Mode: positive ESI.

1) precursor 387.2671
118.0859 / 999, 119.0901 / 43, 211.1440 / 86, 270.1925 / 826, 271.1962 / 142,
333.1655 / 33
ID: Best ion formula, uncertain: C17H35N6O4+. Retention time: 8.7 min.
Peak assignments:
- m/z 118.0859 C5H12NO2+
- m/z 211.1440 C11H19N2O2+ (loss of C6H16N4O2)
- m/z 270.1925 C12H24N5O2+ (loss of C5H11NO2)

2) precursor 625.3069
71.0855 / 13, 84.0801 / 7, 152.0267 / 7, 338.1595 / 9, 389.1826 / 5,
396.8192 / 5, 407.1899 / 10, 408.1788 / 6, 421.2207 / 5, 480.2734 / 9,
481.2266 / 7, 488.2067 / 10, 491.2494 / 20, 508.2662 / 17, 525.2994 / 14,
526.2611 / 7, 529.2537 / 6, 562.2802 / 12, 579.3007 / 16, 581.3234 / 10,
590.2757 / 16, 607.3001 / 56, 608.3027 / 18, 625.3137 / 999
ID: Losses from the precursor: H2O to 607.3001, H2O + NH3 to 590.2757, CO2 to 581.3234. Fragments with one fitting formula: 84.0801 C5H10N+, 71.0855 C5H11+. Retention time: 9.9 min.

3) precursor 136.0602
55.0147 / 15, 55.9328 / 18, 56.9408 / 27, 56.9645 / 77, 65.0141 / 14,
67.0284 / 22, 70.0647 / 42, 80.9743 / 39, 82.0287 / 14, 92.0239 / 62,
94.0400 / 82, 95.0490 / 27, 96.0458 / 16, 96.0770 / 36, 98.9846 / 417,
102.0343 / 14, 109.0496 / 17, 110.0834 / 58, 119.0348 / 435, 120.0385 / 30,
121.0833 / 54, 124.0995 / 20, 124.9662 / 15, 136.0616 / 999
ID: The ion is C5H6N5+. Retention time: 9.1 min.

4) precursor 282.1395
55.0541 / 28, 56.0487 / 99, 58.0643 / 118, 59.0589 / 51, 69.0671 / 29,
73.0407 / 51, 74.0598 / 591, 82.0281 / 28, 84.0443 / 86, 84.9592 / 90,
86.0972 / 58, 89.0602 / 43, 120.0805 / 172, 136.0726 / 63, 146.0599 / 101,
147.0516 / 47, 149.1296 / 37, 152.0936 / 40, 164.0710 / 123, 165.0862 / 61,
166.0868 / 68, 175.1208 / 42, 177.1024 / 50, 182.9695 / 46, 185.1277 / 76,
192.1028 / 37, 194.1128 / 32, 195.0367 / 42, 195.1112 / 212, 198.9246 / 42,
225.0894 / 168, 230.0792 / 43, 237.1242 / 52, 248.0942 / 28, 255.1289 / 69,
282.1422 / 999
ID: Fragments with one fitting formula: 74.0598 C3H8NO+. Retention time: 8.8 min.

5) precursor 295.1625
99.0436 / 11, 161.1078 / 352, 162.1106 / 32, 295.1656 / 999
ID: Ion C15H23N2O4+, likely [M+H]+ of C15H22N2O4; structure open. Likely class: Benzimidazoles. Retention time: 9.9 min.
Peak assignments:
- m/z 161.1078 C10H13N2+ (loss of C5H10O4)
- m/z 295.1656 C15H23N2O4+ (precursor)
Structure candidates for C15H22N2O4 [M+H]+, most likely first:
- Cc1cc2nc(C)n(CC(O)C(O)C(O)CO)c2cc1C (in silico) (0.15)
- other (0.85)

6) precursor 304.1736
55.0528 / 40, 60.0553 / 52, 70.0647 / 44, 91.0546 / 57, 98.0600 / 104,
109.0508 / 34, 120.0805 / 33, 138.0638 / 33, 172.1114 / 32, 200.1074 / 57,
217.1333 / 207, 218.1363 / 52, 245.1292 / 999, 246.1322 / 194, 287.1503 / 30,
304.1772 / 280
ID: [M+H]+ of C15H21N5O2; probably N=C(N)NCCCC1NC(=O)C(Cc2ccccc2)NC1=O or a near isomer. Likely class: Carboxylic acids and derivatives. Retention time: 8.9 min.
Peak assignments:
- m/z 70.0647 C4H8N+
- m/z 91.0546 C7H7+
- m/z 98.0600 C5H8NO+
- m/z 200.1074 C13H14NO+ (loss of C2H8N4O)
- m/z 217.1333 C13H17N2O+ (loss of C2H5N3O)
- m/z 245.1292 C14H17N2O2+ (loss of CH5N3)
- m/z 304.1772 C15H22N5O2+ (precursor)
Structure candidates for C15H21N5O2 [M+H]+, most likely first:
- N=C(N)NCCCC1NC(=O)C(Cc2ccccc2)NC1=O (0.74)
- other (0.26)

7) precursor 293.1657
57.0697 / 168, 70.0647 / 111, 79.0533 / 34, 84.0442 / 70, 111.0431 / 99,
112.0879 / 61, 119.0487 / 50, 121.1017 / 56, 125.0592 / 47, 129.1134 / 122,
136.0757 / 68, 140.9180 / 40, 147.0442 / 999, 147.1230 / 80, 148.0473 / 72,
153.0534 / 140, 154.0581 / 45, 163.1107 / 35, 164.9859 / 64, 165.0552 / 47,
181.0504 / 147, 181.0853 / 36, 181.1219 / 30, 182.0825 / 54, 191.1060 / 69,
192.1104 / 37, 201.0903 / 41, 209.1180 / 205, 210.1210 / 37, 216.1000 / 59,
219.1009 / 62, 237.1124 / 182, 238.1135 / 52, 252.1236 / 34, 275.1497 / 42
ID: Fragments with one fitting formula: 136.0757 C8H10NO+, 129.1134 C5H13N4+, 121.1017 C9H13+, 84.0442 C4H6NO+, 70.0647 C4H8N+, 57.0697 C4H9+. Retention time: 9.4 min.

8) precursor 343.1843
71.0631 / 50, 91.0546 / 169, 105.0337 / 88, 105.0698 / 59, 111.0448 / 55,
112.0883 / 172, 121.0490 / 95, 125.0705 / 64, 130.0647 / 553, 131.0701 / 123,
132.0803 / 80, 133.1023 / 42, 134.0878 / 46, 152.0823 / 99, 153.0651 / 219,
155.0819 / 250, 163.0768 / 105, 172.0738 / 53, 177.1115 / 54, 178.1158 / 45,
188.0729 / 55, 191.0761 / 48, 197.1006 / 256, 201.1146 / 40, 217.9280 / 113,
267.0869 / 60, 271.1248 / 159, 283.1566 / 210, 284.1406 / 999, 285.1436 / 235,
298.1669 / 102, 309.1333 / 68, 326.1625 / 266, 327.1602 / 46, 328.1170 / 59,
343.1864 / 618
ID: Best ion formula, uncertain: C17H23N6O2+. Retention time: 9.3 min.

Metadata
Organism: Streptomyces sp.
Preparation in this study: Extracts of broth and mycelium from cultures in medium A and GYM, some with XAD resin; Agilent 6550 Q-TOF LC-MS; data converted to mzXML.
Medium: GYM
Material: culture broth
Strain: CBMAI 2043
Project: Endophytic Streptomyces sp. CBMAI 2043
